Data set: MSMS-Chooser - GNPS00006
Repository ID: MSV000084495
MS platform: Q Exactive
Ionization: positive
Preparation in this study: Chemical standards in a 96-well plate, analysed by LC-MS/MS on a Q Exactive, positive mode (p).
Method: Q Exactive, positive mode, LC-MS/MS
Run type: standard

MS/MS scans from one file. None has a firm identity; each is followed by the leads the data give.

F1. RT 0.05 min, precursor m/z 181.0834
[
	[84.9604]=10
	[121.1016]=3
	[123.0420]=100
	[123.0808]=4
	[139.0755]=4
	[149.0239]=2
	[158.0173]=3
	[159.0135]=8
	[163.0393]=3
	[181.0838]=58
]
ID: Best ion formula, uncertain: C8H14NaO3+.
Assigned peaks: m/z 123.0420 C5H8NaO2+; m/z 123.0808 C8H11O+; m/z 181.0838 C8H14NaO3+ (precursor)
Candidates for C8H14O3 [M+Na]+, with the chance of each: 1-hydroxypropyl 2-methylbut-2-enoate, CC=C(C)C(=O)OC(O)CC, p=27%; 4-hydroxy-4-methylheptane-2,6-dione, CC(=O)CC(C)(O)CC(C)=O, p=9%; 1-hydroxypropyl 3-methylbut-2-enoate, CCC(O)OC(=O)C=C(C)C, p=7%; 6-hydroxy-6-methylheptane-2,4-dione, CC(=O)CC(=O)CC(C)(C)O, p=6%; other, p=51%

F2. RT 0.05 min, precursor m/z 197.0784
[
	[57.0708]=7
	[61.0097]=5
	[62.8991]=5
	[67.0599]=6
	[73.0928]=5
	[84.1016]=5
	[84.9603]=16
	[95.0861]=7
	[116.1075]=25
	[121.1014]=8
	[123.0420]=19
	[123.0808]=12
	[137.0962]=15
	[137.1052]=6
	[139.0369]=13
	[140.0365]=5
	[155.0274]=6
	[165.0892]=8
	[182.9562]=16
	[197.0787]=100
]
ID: Best ion formula, uncertain: C8H14NaO4+. This spectrum alone may not be enough to confirm it.

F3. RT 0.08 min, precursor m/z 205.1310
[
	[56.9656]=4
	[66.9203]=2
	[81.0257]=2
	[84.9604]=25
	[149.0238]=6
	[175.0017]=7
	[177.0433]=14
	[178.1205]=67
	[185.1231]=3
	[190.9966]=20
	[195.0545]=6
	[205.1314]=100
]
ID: Best ion formula, uncertain: C10H18N2NaO+.

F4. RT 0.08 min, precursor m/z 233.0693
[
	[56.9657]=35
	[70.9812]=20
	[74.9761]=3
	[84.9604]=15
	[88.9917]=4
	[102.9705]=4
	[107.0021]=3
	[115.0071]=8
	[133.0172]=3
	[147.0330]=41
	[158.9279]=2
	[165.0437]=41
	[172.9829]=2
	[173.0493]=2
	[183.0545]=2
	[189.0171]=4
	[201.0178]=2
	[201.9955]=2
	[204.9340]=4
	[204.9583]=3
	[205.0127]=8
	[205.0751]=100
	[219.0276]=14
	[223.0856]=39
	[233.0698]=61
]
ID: Likely calcium adduct ion: CaC8H17O5+.

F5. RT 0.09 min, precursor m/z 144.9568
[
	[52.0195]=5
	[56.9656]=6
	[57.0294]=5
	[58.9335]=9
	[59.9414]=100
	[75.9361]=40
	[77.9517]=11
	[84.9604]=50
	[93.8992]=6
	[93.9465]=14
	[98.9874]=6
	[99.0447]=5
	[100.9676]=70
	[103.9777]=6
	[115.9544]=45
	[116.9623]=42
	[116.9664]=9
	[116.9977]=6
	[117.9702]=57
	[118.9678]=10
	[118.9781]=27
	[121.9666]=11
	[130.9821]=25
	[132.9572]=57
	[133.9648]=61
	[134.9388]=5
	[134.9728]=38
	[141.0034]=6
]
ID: Reads as inorganic or metal-containing ion.

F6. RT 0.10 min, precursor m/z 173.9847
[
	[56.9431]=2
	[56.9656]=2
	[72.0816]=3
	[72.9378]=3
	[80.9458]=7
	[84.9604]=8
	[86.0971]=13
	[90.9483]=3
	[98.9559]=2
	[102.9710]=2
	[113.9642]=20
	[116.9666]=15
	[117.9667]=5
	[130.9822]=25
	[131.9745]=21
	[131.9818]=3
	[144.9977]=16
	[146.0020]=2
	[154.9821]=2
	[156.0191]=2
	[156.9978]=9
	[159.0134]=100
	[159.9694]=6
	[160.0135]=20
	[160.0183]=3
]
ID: Reads as inorganic or metal-containing ion.

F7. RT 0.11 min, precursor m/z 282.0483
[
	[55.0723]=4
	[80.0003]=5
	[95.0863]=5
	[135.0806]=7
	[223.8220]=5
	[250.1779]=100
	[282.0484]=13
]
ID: No annotation.

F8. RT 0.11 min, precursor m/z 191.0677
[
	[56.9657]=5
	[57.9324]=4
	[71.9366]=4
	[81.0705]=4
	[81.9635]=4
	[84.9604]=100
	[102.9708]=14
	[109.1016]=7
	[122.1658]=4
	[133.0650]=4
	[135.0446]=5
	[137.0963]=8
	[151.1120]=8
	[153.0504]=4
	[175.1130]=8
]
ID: No annotation.

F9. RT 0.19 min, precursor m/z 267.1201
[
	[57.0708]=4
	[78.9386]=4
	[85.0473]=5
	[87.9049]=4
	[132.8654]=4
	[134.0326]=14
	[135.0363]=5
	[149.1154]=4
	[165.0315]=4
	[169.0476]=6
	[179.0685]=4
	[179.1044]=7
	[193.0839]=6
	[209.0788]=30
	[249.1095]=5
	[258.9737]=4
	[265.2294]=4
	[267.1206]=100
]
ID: Best ion formula, uncertain: C12H20NaO5+.
Assigned peaks: m/z 57.0708 C4H9+; m/z 169.0476 C6H10NaO4+; m/z 179.0685 C8H12NaO3+; m/z 179.1044 C9H16NaO2+; m/z 193.0839 C9H14NaO3+; m/z 209.0788 C9H14NaO4+; m/z 249.1095 C12H18NaO4+; m/z 267.1206 C12H20NaO5+ (precursor)

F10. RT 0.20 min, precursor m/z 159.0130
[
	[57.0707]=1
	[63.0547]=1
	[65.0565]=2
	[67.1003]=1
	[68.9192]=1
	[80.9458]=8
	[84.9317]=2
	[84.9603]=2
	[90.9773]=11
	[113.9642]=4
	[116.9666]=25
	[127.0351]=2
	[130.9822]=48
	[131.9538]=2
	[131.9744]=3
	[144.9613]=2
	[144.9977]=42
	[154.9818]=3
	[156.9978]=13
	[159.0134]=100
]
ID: Reads as inorganic or metal-containing ion.

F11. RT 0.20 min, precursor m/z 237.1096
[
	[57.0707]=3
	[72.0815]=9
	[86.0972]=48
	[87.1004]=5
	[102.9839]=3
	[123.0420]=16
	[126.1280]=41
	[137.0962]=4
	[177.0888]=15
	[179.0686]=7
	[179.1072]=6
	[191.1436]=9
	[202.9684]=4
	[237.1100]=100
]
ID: Losses from the precursor: C2H4O2 to 177.0888. By mass alone: 137.0962 C9H13O+.

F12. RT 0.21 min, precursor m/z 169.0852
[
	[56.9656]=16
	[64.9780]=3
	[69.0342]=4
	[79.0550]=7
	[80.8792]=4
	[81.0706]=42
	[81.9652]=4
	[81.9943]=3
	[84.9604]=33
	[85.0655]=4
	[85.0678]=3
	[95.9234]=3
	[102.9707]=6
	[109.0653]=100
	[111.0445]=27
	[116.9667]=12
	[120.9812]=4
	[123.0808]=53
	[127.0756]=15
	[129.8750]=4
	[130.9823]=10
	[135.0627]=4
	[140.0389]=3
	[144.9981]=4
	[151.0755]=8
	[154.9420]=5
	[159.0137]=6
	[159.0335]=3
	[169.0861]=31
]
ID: C9H13O3+; most likely C9H12O3 as [M+H]+. No structure assigned.
Assigned peaks: m/z 79.0550 C6H7+; m/z 81.0706 C6H9+; m/z 109.0653 C7H9O+; m/z 111.0445 C6H7O2+; m/z 123.0808 C8H11O+; m/z 127.0756 C7H11O2+; m/z 151.0755 C9H11O2+; m/z 169.0861 C9H13O3+ (precursor)
Candidates for C9H12O3 [M+H]+, with the chance of each: 3-methyl-2-(3-oxobutyl)-2H-furan-5-one, CC(=O)CCC1OC(=O)C=C1C, p=18%; 3,5-dimethyl-5-(2-oxopropyl)furan-2-one, CC(=O)CC1(C)C=C(C)C(=O)O1, p=14%; CC(=O)CCC1=C(C)COC1=O (in silico), p=7%; CC(=O)CC1OC(=O)C(C)=C1C (in silico), p=3%; other, p=58%

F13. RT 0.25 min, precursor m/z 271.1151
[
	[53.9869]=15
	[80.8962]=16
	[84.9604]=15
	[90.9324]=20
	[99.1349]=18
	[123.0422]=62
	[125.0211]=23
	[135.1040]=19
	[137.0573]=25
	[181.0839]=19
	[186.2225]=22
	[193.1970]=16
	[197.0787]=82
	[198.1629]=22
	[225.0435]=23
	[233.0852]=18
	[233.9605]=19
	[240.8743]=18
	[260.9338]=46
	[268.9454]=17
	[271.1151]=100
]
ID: Best ion formula, uncertain: C11H20NaO6+.

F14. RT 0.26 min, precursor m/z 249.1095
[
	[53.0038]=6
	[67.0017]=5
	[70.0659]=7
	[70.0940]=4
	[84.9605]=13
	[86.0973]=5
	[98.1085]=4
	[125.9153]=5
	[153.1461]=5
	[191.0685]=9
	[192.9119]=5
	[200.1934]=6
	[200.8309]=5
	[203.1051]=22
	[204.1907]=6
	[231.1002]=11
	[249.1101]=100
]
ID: Losses from the precursor: H2O to 231.1002, CH2O2 to 203.1051.

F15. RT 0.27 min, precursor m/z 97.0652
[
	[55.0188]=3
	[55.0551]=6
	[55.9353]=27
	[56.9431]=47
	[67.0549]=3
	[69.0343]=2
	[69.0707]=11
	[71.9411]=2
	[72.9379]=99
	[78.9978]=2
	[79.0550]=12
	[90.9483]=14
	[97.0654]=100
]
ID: Losses from the precursor: H2O to 79.0550, CO to 69.0707.
